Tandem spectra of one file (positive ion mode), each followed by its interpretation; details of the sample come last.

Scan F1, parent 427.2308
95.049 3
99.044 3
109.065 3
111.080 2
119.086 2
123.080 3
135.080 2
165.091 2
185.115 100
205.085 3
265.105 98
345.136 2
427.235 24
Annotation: Tentative formulas, best first: C20H36NaO8+ 0.21. Elutes at 4.9 min.

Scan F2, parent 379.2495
80.055 16
87.044 9 C4H7O2+
89.060 100
90.063 2
95.049 2
99.044 3
102.068 16
109.065 3
124.081 9
131.070 3
133.086 62
146.094 4
155.099 8
164.104 4
177.112 24
185.071 3
199.126 5
221.138 7
231.077 6
283.175 3
343.155 2
361.165 4
Annotation: Ion formula probably C22H35O5+. Elutes at 5.0 min.

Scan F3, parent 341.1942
95.049 3 C6H7O+
99.044 5 C5H7O2+
109.065 4 C7H9O+
111.081 5 C7H11O+
123.081 3
125.060 4 C7H9O2+
135.081 3
139.075 3 C8H11O2+
159.117 3 C12H15+
161.096 3 C11H13O+
187.111 3 C13H15O+
189.091 3
203.107 3 C13H15O2+
217.086 3
231.102 3
277.108 4
305.103 3
305.139 3
323.115 4
323.149 5
323.184 15 C16H28NaO5+ (H2O lost)
341.194 100 C16H30NaO6+ precursor
Annotation: Likely formula C16H30O6 ([M+Na]+, ion C16H30NaO6+). Elutes at 3.9 min.

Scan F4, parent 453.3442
93.070 7 C7H9+
95.049 10 C6H7O+
99.044 8 C5H7O2+
100.112 23 C6H14N+
107.086 6 C8H11+
109.065 12 C7H9O+
119.085 7 C9H11+
123.080 8
135.081 7
147.081 6 C10H11O+
153.091 6 C9H13O2+
161.096 7 C11H13O+
163.075 7 C10H11O2+
165.091 7 C10H13O2+
207.100 13 C10H13N3O2+•
209.165 25 C12H21N2O+
210.149 25 C12H20NO2+
226.192 10
243.077 26
336.230 10
435.333 31 C24H43N4O3+ (H2O lost)
453.345 100 C24H45N4O4+ precursor
Annotation: Ion formula probably C24H45N4O4+. Elutes at 4.7 min.

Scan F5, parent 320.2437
81.070 17 C6H9+
95.049 35 C6H7O+
99.044 50 C5H7O2+
109.065 32 C7H9O+
111.044 13 C6H7O2+
111.081 41 C7H11O+
123.080 15
127.075 16 C7H11O2+
141.091 74 C8H13O2+
151.076 24 C9H11O2+
153.091 34 C9H13O2+
165.091 10 C10H13O2+
169.086 100 C9H13O3+
207.102 11
221.154 10 C14H21O2+ (C2H13NO3 lost)
239.164 13 C14H23O3+ (C2H11NO2 lost)
253.107 11
257.139 10
257.175 17 C14H25O4+ (C2H9NO lost)
267.156 14
285.133 18
302.177 10
Annotation: Ion formula probably C16H34NO5+. This spectrum alone may not be enough to confirm it. Elutes at 4.0 min.

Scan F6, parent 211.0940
93.070 27 C7H9+
95.049 31 C6H7O+
95.086 13 C7H11+
99.044 100 C5H7O2+
105.070 20 C8H9+
107.086 14 C8H11+
109.065 44 C7H9O+
119.086 15 C9H11+ (H5NaO4 lost)
121.065 18 C8H9O+ (CH7NaO3 lost)
123.081 19
133.101 27
135.080 42
147.117 24
151.075 24 C9H11O2+ (H5NaO2 lost)
151.112 20
153.091 48 C9H13O2+ (H3NaO2 lost)
157.101 12
165.091 13
169.122 20
175.112 55
193.122 39
211.095 44 C9H16NaO4+ precursor
Annotation: Likely formula C9H16O4 ([M+Na]+, ion C9H16NaO4+). Elutes at 3.9 min.

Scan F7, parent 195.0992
91.054 5 C7H7+
93.070 20 C7H9+
95.049 6 C6H7O+
105.070 5 C8H9+ (CH7NaO3 lost)
107.086 17 C8H11+ (CH5NaO3 lost)
109.065 7 C7H9O+ (C2H7NaO2 lost)
111.081 6 C7H11O+ (C2H5NaO2 lost)
119.086 7 C9H11+ (H5NaO3 lost)
121.065 9 C8H9O+ (CH7NaO2 lost)
121.101 12
131.086 7
133.101 12
135.081 32
135.117 9
137.060 7
137.096 8 C9H13O+ (H3NaO2 lost)
149.096 22
153.091 14 C9H13O2+ (H3NaO lost)
159.117 6
177.091 20
177.128 14
195.100 100 C9H16NaO3+ precursor
Annotation: Ion formula probably C9H16NaO3+. Elutes at 5.3 min.

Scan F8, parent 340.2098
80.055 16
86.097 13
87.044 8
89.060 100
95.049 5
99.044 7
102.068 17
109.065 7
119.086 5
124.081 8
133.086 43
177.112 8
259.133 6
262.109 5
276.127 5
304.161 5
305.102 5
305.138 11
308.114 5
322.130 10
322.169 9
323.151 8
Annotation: Low-mass fragments fit 109.065 C7H9O+, 99.044 C5H7O2+, 95.049 C6H7O+, 89.060 C4H9O2+, 87.044 C4H7O2+, 86.097 C5H12N+. Elutes at 4.9 min.

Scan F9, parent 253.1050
95.049 15 C6H7O+
99.044 11 C5H7O2+
105.070 9 C8H9+
107.086 9 C8H11+
109.065 14 C7H9O+
113.060 11 C6H9O2+
123.080 17
133.101 11
135.080 11
151.075 13 C9H11O2+
153.091 12 C9H13O2+
157.101 9
175.112 18
177.091 9 C11H13O2+ (H5NaO3 lost)
179.107 9 C11H15O2+ (H3NaO3 lost)
189.128 11
193.122 14
195.102 15 C11H15O3+ (H3NaO2 lost)
207.138 11
217.123 17
235.133 40
253.105 100 C11H18NaO5+ precursor
Annotation: Ion formula probably C11H18NaO5+. This spectrum alone may not be enough to confirm it. Elutes at 5.4 min.

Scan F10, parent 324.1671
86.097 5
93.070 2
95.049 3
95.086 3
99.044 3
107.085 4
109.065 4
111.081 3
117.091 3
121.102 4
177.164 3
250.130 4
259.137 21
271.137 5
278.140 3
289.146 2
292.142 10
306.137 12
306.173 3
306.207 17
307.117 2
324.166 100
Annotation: Low-mass fragments fit 117.091 C6H13O2+, 111.081 C7H11O+, 109.065 C7H9O+, 107.085 C8H11+, 99.044 C5H7O2+, 95.086 C7H11+, 95.049 C6H7O+, 93.070 C7H9+, 86.097 C5H12N+. Elutes at 4.5 min.

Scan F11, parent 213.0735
93.070 20 C7H9+
95.049 24 C6H7O+
97.065 8 C6H9O+
99.044 17 C5H7O2+
107.086 18
109.065 19 C7H9O+
111.081 15 C7H11O+
121.065 10 C8H9O+ (H5NaO4 lost)
121.101 8
125.060 9 C7H9O2+ (CH5NaO3 lost)
135.080 26
139.075 11 C8H11O2+ (H3NaO3 lost)
149.096 29
153.055 10 C8H9O3+ (H5NaO2 lost)
153.091 40
163.076 9
167.070 13
167.107 13
177.091 16
181.086 13
195.102 22
213.074 100 C8H14NaO5+ precursor
Annotation: Likely formula C8H14O5 ([M+Na]+, ion C8H14NaO5+). Elutes at 3.8 min.

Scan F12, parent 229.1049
81.070 12 C6H9+
93.070 12 C7H9+
95.049 67 C6H7O+
95.086 12 C7H11+
97.065 10 C6H9O+
99.044 88 C5H7O2+
107.086 11 C8H11+
109.065 47 C7H9O+
111.081 11 C7H11O+
119.086 14 C9H11+
123.081 19
133.101 12
135.081 20
151.076 19 C9H11O2+ (H7NaO3 lost)
151.112 16
153.091 29 C9H13O2+ (H5NaO3 lost)
165.091 18
169.086 11 C9H13O3+ (H5NaO2 lost)
169.123 24
211.097 11
211.132 11
229.105 100 C9H18NaO5+ precursor
Annotation: Ion formula probably C9H18NaO5+. This ion alone may not settle the call. Elutes at 3.7 min.

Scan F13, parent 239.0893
93.070 4 C7H9+
95.049 14 C6H7O+
97.065 5 C6H9O+
99.044 5 C5H7O2+
109.065 4 C7H9O+
111.081 10 C7H11O+
119.086 4 C9H11+
123.080 7
133.101 6
135.080 4
137.096 5 C9H13O+
147.117 5
161.096 8
165.091 13 C10H13O2+ (H3NaO3 lost)
175.112 7
179.107 13
181.086 4 C10H13O3+ (H3NaO2 lost)
193.122 6
203.107 13
207.102 16
221.117 9
239.089 100 C10H16NaO5+ precursor
Annotation: Likely formula C10H16O5 ([M+Na]+, ion C10H16NaO5+). This ion alone may not settle the call. Elutes at 5.8 min.

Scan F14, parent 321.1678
85.065 6 C5H9O+
93.070 2 C7H9+
95.049 3 C6H7O+
99.044 4 C5H7O2+
107.086 2 C8H11+
109.065 4 C7H9O+
111.080 2 C7H11O+
119.086 2 C9H11+
121.065 2 C8H9O+
123.080 2
133.101 2
135.080 2
145.101 2 C11H13+
149.096 2
161.096 2 C11H13O+
167.107 3 C10H15O2+
173.096 2 C12H13O+
215.107 2 C14H15O2+
257.117 2
303.124 4
303.158 13 C16H24NaO4+ (H2O lost)
321.168 100 C16H26NaO5+ precursor
Annotation: Ion formula probably C16H26NaO5+. This spectrum alone may not be enough to confirm it. Elutes at 4.6 min.

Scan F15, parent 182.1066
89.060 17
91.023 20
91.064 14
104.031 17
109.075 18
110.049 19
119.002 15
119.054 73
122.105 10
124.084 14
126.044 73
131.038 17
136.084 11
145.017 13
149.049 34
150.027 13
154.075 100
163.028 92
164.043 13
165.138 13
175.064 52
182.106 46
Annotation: Losses from the precursor: C2H4 to 154.075, C4H8 to 126.044. Elutes at 4.9 min.

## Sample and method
Source given for the study: environmental samples
Acquired on: Q Exactive
Preparation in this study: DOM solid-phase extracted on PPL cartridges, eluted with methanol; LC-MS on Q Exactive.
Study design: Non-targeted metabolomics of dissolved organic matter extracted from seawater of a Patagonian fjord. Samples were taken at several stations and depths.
Sample: material: seawater dissolved organic matter (PPL extract); setting: water depth 25 m; extract: PPL solid-phase extraction, methanol
Dataset: DOM - Patagonia Fjord
MassIVE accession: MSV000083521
